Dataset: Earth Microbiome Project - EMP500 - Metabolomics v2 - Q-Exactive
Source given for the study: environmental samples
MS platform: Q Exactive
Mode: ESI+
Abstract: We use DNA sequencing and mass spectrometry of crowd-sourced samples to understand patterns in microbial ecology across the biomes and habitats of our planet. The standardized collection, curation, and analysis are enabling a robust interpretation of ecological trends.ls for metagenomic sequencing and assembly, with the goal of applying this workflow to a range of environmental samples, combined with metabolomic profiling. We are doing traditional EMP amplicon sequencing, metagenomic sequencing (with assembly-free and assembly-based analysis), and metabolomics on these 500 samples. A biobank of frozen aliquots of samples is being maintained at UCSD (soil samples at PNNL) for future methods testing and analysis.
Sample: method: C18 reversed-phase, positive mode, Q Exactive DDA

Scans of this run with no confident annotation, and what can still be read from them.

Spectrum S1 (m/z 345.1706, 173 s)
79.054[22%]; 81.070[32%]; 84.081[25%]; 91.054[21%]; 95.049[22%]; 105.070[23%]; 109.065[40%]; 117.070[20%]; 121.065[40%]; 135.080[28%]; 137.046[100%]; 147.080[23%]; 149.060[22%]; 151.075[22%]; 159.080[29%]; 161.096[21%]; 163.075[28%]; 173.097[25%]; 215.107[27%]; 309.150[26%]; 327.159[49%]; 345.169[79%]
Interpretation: Ranked ion formulas (unconfirmed): C13H25N6O3S+ 0.09. Mass differences fit 2 H2O to 309.150. Fragments with one fitting formula: 137.046 C5H5N4O+, 121.065 C8H9O+, 117.070 C9H9+, 109.065 C7H9O+, 105.070 C8H9+, 95.049 C6H7O+, 91.054 C7H7+, 84.081 C5H10N+, 81.070 C6H9+, 79.054 C6H7+.

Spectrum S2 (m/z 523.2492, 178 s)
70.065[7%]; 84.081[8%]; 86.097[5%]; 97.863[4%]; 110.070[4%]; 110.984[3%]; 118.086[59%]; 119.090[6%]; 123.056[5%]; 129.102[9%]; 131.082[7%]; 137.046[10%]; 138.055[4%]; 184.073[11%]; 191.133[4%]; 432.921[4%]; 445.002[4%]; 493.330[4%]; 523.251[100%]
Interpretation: Fragments with one fitting formula: 138.055 C7H8NO2+, 137.046 C5H5N4O+, 129.102 C6H13N2O+, 123.056 C6H7N2O+, 118.086 C5H12NO2+, 86.097 C5H12N+, 84.081 C5H10N+, 70.065 C4H8N+.

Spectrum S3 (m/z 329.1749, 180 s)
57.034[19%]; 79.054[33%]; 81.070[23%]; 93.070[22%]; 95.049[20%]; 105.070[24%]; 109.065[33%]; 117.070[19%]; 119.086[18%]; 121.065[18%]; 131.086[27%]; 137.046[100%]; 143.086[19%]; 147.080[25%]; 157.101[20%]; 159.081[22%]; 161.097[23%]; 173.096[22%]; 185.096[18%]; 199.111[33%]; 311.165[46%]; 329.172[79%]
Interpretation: Mass differences fit H2O to 311.165. Fragments with one fitting formula: 157.101 C12H13+, 143.086 C11H11+, 137.046 C5H5N4O+, 121.065 C8H9O+, 119.086 C9H11+, 117.070 C9H9+, 109.065 C7H9O+, 105.070 C8H9+, 95.049 C6H7O+, 93.070 C7H9+, 81.070 C6H9+, 79.054 C6H7+, 57.034 C3H5O+.

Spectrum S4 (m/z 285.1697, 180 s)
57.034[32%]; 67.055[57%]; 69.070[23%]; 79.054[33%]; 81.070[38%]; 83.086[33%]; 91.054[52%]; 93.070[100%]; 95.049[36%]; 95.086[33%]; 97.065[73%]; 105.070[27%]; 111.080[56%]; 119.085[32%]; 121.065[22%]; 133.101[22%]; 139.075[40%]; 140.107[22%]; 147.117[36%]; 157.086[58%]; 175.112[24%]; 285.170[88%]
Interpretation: Fragments with one fitting formula: 157.086 C8H13O3+, 147.117 C11H15+, 140.107 C8H14NO+, 139.075 C8H11O2+, 121.065 C8H9O+, 119.085 C9H11+, 111.080 C7H11O+, 105.070 C8H9+, 97.065 C6H9O+, 95.086 C7H11+, 95.049 C6H7O+, 93.070 C7H9+, 91.054 C7H7+, 83.086 C6H11+, 81.070 C6H9+, 79.054 C6H7+, 69.070 C5H9+, 67.055 C5H7+, 57.034 C3H5O+.

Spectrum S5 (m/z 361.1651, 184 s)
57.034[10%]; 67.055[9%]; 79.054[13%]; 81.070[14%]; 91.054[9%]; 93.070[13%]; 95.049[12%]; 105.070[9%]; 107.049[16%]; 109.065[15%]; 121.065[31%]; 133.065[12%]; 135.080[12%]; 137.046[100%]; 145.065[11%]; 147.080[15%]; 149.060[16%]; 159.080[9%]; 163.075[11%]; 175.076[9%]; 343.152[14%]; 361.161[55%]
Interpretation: Ranked ion formulas (unconfirmed): C13H25N6O4S+ 0.09. Fragments with one fitting formula: 137.046 C5H5N4O+, 121.065 C8H9O+, 109.065 C7H9O+, 107.049 C7H7O+, 105.070 C8H9+, 95.049 C6H7O+, 93.070 C7H9+, 91.054 C7H7+, 81.070 C6H9+, 79.054 C6H7+, 67.055 C5H7+, 57.034 C3H5O+.

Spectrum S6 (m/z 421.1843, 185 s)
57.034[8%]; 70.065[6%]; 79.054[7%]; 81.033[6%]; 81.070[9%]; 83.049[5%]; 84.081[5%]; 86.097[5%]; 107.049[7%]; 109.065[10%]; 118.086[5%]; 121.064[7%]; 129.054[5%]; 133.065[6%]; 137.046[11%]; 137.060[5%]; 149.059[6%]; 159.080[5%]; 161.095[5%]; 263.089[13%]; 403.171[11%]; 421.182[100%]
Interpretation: Fragments with one fitting formula: 137.060 C8H9O2+, 137.046 C5H5N4O+, 121.064 C8H9O+, 118.086 C5H12NO2+, 109.065 C7H9O+, 107.049 C7H7O+, 86.097 C5H12N+, 84.081 C5H10N+, 83.049 C5H7O+, 81.070 C6H9+, 81.033 C5H5O+, 79.054 C6H7+, 70.065 C4H8N+, 57.034 C3H5O+.

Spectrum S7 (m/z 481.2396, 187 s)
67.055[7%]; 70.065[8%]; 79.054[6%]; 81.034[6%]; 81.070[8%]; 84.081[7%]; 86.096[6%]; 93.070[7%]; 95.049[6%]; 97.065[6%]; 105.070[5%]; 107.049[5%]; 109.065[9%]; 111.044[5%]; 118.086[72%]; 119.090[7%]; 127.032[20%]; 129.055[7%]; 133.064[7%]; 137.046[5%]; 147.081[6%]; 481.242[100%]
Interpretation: Fragments with one fitting formula: 137.046 C5H5N4O+, 133.064 C9H9O+, 129.055 C6H9O3+, 118.086 C5H12NO2+, 111.044 C6H7O2+, 109.065 C7H9O+, 107.049 C7H7O+, 105.070 C8H9+, 97.065 C6H9O+, 95.049 C6H7O+, 93.070 C7H9+, 86.096 C5H12N+, 84.081 C5H10N+, 81.070 C6H9+, 81.034 C5H5O+, 79.054 C6H7+, 70.065 C4H8N+, 67.055 C5H7+.

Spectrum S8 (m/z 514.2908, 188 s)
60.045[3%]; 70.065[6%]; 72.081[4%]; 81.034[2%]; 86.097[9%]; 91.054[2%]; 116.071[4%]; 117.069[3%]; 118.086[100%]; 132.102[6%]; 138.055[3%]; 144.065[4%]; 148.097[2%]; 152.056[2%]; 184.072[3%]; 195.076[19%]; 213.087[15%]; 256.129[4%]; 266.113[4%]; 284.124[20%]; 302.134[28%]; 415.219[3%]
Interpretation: Ion formula probably C28H40N3O6+. Confidence 0.57.
Fragment ions: 302.134 = C12H20N3O6+ | 284.124 = C12H18N3O5+ | 213.087 = C9H13N2O4+ | 195.076 = C9H11N2O3+ | 132.102 = C6H14NO2+ | 118.086 = C5H12NO2+ | 86.097 = C5H12N+ | 70.065 = C4H8N+
